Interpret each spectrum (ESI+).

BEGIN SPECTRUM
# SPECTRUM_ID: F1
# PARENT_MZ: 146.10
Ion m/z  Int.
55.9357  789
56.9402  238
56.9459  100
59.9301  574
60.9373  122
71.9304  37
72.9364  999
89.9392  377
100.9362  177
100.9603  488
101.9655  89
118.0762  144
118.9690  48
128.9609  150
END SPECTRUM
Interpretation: Likely inorganic or metal-containing ion. Retention time: 9.8 min.

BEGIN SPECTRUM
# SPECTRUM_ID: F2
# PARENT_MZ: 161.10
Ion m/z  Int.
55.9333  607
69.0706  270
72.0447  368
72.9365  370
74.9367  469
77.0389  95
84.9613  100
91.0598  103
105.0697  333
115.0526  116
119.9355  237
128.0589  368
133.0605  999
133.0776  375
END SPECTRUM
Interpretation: Likely inorganic or metal-containing ion. A better scan would help confirm this. Retention time: 9.8 min.

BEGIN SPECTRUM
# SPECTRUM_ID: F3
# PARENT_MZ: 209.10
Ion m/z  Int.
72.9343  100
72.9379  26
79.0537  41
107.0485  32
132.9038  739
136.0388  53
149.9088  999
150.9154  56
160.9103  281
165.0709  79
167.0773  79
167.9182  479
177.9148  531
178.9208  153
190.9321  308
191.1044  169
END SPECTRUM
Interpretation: Likely inorganic or metal-containing ion. Retention time: 9.7 min.

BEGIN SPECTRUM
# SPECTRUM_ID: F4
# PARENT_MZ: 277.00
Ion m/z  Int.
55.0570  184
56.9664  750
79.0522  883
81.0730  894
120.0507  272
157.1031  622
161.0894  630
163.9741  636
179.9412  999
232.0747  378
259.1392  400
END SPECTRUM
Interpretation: Likely inorganic or metal-containing ion. A better scan would help confirm this. Retention time: 9.8 min.

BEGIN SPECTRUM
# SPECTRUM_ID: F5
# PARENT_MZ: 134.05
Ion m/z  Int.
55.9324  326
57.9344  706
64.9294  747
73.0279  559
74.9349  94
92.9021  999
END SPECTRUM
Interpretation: Likely inorganic or metal-containing ion. Retention time: 9.8 min.

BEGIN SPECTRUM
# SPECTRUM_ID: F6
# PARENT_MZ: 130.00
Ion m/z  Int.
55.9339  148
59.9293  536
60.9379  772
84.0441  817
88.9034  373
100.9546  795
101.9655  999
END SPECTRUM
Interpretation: Likely inorganic or metal-containing ion. Retention time: 9.8 min.

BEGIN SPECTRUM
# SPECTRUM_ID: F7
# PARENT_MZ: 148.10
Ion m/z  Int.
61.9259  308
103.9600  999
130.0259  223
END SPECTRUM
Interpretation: Likely inorganic or metal-containing ion. A better scan would help confirm this. Retention time: 9.8 min.

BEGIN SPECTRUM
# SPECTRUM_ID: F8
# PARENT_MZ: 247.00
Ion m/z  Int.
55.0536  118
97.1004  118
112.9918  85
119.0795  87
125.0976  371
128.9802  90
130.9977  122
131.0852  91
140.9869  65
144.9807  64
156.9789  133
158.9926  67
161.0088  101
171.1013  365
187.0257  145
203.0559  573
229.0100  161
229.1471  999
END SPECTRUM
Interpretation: Unknown. Retention time: 9.8 min.

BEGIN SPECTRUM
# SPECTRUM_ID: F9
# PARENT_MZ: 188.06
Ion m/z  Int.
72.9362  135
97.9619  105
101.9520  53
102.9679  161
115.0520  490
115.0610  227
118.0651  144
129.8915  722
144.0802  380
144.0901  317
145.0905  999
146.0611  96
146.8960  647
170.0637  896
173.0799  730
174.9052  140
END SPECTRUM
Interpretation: Likely inorganic or metal-containing ion. A better scan would help confirm this. Retention time: 9.8 min.

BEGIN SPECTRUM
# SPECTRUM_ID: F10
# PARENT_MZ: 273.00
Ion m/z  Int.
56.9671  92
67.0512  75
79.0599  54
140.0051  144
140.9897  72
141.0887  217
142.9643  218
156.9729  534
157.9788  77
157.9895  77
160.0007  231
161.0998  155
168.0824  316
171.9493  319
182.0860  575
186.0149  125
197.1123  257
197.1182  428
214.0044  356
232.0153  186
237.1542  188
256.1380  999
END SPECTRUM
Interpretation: Likely inorganic or metal-containing ion. A better scan would help confirm this. Retention time: 9.8 min.

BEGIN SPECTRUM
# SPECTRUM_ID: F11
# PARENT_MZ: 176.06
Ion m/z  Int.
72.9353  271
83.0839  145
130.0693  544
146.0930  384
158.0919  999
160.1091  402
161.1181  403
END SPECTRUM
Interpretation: Likely inorganic or metal-containing ion. A better scan would help confirm this. Retention time: 9.8 min.

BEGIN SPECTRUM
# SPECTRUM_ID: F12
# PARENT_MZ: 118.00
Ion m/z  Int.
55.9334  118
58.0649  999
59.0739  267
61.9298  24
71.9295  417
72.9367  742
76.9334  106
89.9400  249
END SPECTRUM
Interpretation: Likely inorganic or metal-containing ion. Retention time: 9.8 min.

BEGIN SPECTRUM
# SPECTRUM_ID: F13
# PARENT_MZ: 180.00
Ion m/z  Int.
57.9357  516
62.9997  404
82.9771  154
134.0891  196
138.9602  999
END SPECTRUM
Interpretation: Likely inorganic or metal-containing ion. A better scan would help confirm this. Retention time: 9.8 min.

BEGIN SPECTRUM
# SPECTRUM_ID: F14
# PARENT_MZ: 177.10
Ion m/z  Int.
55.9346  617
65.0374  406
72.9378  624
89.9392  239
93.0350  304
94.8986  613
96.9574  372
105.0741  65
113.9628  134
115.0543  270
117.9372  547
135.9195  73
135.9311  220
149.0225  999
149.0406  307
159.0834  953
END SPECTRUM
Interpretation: Likely inorganic or metal-containing ion. A better scan would help confirm this. Retention time: 9.8 min.

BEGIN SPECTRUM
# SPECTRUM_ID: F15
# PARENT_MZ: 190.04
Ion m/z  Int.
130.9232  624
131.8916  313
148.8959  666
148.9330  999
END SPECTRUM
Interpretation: Likely inorganic or metal-containing ion. A better scan would help confirm this. Retention time: 9.8 min.

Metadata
Species: Mus musculus
Acquired on: ABI Sciex 5600 TripleTOF
Genotype: Ahr knockout (Ahr-/-)
Treatment: none (chow diet)
Material: serum
Sample: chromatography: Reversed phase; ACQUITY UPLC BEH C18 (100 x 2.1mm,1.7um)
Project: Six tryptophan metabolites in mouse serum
